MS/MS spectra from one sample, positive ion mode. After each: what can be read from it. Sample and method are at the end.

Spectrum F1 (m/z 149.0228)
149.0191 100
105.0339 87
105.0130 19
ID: Best ion formula, uncertain: C8H5O3+. A better scan would help confirm this. Eluted at 366 s.
Peak formulas, by exact mass: m/z 105.0339 C7H5O+ (loss of CO2)

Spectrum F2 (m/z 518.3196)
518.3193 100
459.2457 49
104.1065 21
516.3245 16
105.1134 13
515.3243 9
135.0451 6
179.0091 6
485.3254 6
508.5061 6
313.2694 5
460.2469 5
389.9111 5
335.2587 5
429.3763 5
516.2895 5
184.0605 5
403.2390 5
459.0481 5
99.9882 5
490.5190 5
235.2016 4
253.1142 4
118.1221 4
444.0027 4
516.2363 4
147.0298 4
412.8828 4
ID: Likely the lipid LPC 16:0 (C24H50NO7P, [M+Na]+). Eluted at 370 s.
Peak formulas, by exact mass: m/z 104.1065 C5H14NO+; m/z 118.1221 C6H16NO+; m/z 135.0451 C8H7O2+; m/z 184.0605 C8H10NO4+; m/z 235.2016 C14H28NaO+; m/z 335.2587 C21H35O3+ (loss of C3H15NNaO4P); m/z 459.2457 C21H41NaO7P+ (loss of C3H9N); m/z 518.3193 C24H50NNaO7P+ (precursor)

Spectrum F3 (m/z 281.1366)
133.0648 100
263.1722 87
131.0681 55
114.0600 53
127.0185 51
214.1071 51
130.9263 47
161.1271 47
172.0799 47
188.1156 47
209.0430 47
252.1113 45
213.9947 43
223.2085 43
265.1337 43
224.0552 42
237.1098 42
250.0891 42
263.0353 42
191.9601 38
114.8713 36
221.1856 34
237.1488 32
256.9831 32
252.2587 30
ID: Best ion formula, uncertain: C15H21O5+. A better scan would help confirm this. Some main peaks are unassigned, so the spectrum may be mixed. Eluted at 333 s.

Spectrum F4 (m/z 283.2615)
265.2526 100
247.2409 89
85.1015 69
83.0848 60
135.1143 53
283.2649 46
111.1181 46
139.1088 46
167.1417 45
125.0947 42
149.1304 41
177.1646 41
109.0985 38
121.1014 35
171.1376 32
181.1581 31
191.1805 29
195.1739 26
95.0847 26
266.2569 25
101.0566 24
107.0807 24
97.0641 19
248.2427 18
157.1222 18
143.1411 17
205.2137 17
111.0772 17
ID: Ion formula C18H35O2+; adduct and structure open. Eluted at 381 s.

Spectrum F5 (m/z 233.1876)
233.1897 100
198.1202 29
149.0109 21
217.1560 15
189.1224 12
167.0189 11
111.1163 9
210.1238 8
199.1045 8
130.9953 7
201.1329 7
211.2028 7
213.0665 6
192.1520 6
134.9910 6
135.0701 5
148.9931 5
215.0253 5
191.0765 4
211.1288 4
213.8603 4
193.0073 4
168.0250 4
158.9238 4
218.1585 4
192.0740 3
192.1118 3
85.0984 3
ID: Best ion formula, uncertain: C14H26NaO+. This ion alone may not settle the call. Eluted at 377 s.

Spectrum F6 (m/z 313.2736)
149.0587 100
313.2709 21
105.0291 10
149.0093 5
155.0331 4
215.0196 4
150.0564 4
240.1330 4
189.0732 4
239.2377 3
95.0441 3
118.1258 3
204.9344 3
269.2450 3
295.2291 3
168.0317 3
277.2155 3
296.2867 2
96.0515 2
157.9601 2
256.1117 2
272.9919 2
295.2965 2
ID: Best ion formula, uncertain: C19H37O3+. A better scan would help confirm this. Eluted at 361 s.

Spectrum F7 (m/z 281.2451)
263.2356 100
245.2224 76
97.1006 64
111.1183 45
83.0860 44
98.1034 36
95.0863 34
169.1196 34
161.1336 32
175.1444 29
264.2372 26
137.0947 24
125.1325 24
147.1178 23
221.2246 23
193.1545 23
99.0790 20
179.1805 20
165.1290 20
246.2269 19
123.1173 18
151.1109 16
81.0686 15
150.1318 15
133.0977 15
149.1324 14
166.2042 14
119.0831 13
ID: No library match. Ranked ion formulas (unconfirmed): C16H34NaO2+ (60% of fragment height). Precursor loses H2O to 263.2356, 2 H2O to 245.2224, C2H4O2 to 221.2246. Low-mass fragments fit 97.1006 C7H13+. Eluted at 358 s.

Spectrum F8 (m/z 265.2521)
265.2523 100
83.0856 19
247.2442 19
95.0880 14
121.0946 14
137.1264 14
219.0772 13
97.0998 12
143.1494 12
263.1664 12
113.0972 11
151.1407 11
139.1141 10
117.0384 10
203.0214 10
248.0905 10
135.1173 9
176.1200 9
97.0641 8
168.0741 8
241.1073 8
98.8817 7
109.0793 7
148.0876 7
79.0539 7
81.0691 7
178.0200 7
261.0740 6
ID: Best ion formula, uncertain: C18H33O+. Eluted at 380 s.

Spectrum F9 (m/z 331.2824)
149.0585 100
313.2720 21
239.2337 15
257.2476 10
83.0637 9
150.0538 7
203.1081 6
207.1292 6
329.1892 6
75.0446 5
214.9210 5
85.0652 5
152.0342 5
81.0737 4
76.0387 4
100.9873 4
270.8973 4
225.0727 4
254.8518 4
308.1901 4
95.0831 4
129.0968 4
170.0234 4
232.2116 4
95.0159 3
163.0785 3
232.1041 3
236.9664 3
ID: Ion formula C19H39O4+; adduct and structure open. A better scan would help confirm this. Eluted at 361 s.

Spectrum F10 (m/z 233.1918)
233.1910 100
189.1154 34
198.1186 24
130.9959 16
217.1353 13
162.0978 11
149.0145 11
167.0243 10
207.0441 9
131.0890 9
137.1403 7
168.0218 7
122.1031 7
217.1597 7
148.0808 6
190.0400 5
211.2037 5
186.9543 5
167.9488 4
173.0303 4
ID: Best ion formula, uncertain: C16H25O+. A better scan would help confirm this. Eluted at 377 s.

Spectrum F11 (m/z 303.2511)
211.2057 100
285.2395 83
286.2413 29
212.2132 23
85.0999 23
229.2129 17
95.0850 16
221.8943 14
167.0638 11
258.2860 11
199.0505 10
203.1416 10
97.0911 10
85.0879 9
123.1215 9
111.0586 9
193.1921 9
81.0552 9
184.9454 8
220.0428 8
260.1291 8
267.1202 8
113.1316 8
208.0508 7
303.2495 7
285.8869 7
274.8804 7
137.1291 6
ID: Ion formula C17H35O4+; adduct and structure open. A better scan would help confirm this. Eluted at 377 s.

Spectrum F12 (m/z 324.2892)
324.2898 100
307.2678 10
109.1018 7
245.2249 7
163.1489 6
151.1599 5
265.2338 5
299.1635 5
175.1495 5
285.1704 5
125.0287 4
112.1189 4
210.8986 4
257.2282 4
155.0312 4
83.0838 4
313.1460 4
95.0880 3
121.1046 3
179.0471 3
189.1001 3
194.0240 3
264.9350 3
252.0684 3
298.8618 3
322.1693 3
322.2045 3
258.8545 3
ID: Best ion formula, uncertain: C20H38NO2+. Eluted at 382 s.

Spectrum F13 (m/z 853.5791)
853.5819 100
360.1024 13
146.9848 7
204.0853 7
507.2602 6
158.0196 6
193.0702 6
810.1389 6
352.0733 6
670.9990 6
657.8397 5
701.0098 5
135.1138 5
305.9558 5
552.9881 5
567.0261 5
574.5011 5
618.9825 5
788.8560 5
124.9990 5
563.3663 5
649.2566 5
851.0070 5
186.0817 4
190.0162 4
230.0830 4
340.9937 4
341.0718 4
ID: Best ion formula, uncertain: C42H86NaO15+. This ion alone may not settle the call. Eluted at 356 s.

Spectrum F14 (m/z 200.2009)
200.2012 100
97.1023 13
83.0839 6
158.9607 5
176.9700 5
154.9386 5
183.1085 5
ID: Ion formula C12H26NO+; adduct and structure open. Eluted at 385 s.

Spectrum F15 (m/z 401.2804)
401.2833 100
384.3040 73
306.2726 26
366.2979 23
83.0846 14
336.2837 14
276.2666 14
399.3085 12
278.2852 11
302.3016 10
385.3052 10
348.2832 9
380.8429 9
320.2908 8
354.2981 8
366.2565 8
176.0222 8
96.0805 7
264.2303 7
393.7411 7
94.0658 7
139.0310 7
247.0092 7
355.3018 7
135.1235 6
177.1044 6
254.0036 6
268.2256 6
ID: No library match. Formula: undetermined. Low-mass fragments fit 96.0805 C6H10N+, 94.0658 C6H8N+, 83.0846 C6H11+. Eluted at 331 s.

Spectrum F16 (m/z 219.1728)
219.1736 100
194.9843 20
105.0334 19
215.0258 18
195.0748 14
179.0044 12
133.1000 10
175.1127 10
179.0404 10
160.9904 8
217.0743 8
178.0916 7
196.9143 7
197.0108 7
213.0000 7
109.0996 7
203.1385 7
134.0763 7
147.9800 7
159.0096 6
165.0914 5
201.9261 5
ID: Best ion formula, uncertain: C15H23O+. A better scan would help confirm this. Eluted at 357 s.

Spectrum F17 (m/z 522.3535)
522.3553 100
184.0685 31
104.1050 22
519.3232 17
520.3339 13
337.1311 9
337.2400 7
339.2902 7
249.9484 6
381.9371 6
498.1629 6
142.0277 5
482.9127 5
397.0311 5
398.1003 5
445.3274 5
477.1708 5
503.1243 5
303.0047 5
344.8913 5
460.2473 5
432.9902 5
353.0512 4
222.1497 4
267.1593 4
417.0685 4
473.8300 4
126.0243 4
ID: Best ion formula, uncertain: C26H53NO7P+. Eluted at 384 s.

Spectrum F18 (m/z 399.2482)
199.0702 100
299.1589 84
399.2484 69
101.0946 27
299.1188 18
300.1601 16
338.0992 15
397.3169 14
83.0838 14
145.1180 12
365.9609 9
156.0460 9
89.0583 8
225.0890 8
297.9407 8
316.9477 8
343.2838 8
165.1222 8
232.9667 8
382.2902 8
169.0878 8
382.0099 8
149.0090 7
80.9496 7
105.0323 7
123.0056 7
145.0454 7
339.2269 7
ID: Ion formula C18H40O7P+; adduct and structure open. A better scan would help confirm this. Eluted at 356 s.

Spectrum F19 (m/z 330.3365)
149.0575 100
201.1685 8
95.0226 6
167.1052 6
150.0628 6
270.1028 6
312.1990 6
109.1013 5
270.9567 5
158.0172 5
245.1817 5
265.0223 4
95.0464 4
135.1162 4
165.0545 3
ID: Best ion formula, uncertain: C20H44NO2+. A better scan would help confirm this. Some main peaks are unassigned, so the spectrum may be mixed. Eluted at 350 s.

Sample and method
Sample origin: Homo sapiens
MS platform: impact
Method: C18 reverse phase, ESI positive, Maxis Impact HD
Extract: ethanol-water (9:1)
Clinical group: healthy
Material: feces
Time: day 0
Study: Malawi Legume Study
